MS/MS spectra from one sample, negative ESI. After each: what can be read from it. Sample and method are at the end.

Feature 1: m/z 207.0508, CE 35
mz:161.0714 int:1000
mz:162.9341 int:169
Ion formula probably C7H11O7-. This ion alone may not settle the call. Some main peaks are unassigned, so the spectrum may be mixed. Elutes at 6.2 min.

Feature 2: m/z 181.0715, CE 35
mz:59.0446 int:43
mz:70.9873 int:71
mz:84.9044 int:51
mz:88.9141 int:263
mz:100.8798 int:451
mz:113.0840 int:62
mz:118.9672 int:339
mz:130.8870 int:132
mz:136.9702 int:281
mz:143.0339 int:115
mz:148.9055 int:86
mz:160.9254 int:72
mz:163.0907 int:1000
Ion formula probably C6H13O6-. Some main peaks are unassigned, so the spectrum may be mixed. Elutes at 5.6 min.

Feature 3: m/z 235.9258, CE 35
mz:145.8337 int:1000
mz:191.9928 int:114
Likely inorganic or metal-containing ion. (p = 0.80). Elutes at 6.7 min.

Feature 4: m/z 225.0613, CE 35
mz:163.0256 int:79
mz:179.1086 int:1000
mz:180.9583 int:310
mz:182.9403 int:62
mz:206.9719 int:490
Ion formula probably C7H13O8-. This scan alone may not settle the call. Some main peaks are unassigned, so the spectrum may be mixed. The spectrum may be mixed. Elutes at 6.1 min.

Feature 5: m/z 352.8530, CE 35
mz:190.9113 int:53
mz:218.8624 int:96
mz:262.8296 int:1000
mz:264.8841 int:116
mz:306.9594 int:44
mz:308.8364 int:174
Likely inorganic or metal-containing ion. (p = 0.80). Elutes at 5.4 min.

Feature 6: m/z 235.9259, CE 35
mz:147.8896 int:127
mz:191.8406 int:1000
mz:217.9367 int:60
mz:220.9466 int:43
Likely inorganic or metal-containing ion. (p = 0.65). Elutes at 6.2 min.

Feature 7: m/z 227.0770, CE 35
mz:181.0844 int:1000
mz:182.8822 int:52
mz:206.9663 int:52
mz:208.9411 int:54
Composition C7H15O8-; not identified further. This scan alone may not settle the call. Some main peaks are unassigned, so the spectrum may be mixed. Elutes at 5.5 min.

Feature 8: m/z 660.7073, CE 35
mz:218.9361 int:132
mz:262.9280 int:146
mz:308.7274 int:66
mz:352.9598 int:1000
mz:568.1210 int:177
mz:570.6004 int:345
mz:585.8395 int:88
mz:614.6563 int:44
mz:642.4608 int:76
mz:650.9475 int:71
Likely inorganic or metal-containing ion. (p = 0.65). Elutes at 6.5 min.

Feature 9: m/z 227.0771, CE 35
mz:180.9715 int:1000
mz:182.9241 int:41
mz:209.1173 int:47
Ion formula probably C7H15O8-. This ion alone may not settle the call. Some main peaks are unassigned, so the spectrum may be mixed. The spectrum may be mixed. Elutes at 6.5 min.

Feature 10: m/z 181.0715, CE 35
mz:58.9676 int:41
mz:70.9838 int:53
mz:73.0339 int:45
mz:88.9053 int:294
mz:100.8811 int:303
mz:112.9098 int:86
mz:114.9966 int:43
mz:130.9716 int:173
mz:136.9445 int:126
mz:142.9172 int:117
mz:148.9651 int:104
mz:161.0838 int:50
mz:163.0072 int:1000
Ion formula probably C6H13O6-. This scan alone may not settle the call. Some main peaks are unassigned, so the spectrum may be mixed. Elutes at 5.1 min.

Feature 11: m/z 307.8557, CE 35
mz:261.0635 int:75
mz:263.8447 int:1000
Composition C7H4Br2NO3-; not identified further. This scan alone may not settle the call. Elutes at 6.3 min.

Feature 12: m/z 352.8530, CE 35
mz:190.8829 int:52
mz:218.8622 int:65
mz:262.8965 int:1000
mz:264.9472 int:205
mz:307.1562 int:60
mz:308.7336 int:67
Likely inorganic or metal-containing ion. (p = 0.65). Elutes at 6.3 min.

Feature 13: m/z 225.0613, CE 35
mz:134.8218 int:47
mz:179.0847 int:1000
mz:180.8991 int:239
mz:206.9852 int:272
Ion formula probably C7H13O8-. This scan alone may not settle the call. Some main peaks are unassigned, so the spectrum may be mixed. The spectrum may be mixed. Elutes at 6.5 min.

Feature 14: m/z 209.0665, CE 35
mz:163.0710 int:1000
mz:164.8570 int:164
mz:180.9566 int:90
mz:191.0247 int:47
Ion formula probably C7H13O7-. Some main peaks are unassigned, so the spectrum may be mixed. Elutes at 5.5 min.

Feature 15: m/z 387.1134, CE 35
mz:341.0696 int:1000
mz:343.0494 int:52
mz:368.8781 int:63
Formula candidates: C17H23O8S- (58% of fragment height). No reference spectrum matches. Elutes at 5.7 min.

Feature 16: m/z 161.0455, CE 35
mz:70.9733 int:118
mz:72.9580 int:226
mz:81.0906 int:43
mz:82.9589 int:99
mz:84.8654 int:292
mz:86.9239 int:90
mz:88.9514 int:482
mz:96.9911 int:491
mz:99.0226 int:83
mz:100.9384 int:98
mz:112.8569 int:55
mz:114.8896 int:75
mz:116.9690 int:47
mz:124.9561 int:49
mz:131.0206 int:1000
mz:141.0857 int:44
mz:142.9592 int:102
Ion formula probably C6H9O5-. Some main peaks are unassigned, so the spectrum may be mixed. Elutes at 6.2 min.

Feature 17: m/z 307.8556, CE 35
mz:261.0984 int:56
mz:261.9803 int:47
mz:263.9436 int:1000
Likely inorganic or metal-containing ion. (p = 0.65). Elutes at 5.8 min.

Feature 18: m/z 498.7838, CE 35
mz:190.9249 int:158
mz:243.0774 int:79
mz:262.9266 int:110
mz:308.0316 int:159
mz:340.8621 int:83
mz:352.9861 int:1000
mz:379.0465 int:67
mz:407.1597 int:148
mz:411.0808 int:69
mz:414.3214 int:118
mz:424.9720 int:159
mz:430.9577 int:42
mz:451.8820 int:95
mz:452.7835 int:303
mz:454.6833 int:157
Likely inorganic or metal-containing ion. (p = 0.65). Elutes at 5.7 min.

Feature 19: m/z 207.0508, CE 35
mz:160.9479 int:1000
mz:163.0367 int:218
Ion formula probably C7H11O7-. This ion alone may not settle the call. Some main peaks are unassigned, so the spectrum may be mixed. Elutes at 6.2 min.

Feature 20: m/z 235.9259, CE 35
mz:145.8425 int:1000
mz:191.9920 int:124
Likely inorganic or metal-containing ion. (p = 0.65). Elutes at 5.4 min.

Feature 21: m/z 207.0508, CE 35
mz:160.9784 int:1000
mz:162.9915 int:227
Ion formula probably C7H11O7-. This ion alone may not settle the call. Some main peaks are unassigned, so the spectrum may be mixed. Elutes at 6.1 min.

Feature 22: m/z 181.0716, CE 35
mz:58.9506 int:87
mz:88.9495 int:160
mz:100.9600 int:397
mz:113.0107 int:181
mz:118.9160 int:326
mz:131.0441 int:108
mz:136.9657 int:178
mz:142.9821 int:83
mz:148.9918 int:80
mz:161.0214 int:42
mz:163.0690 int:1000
Ion formula probably C6H13O6-. Some main peaks are unassigned, so the spectrum may be mixed. Elutes at 6.6 min.

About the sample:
Listed for the study as a whole: Petroselinum crispum, blank sample
Mass spectrometer: LTQ-FT (Thermo Fisher Scientific)
Run details: organism: Petroselinum crispum; treatment: cultivation shelf grown, 15N labeled; cultivar: Paramount; tissue: root
Project: LC-MS analysis of parsley
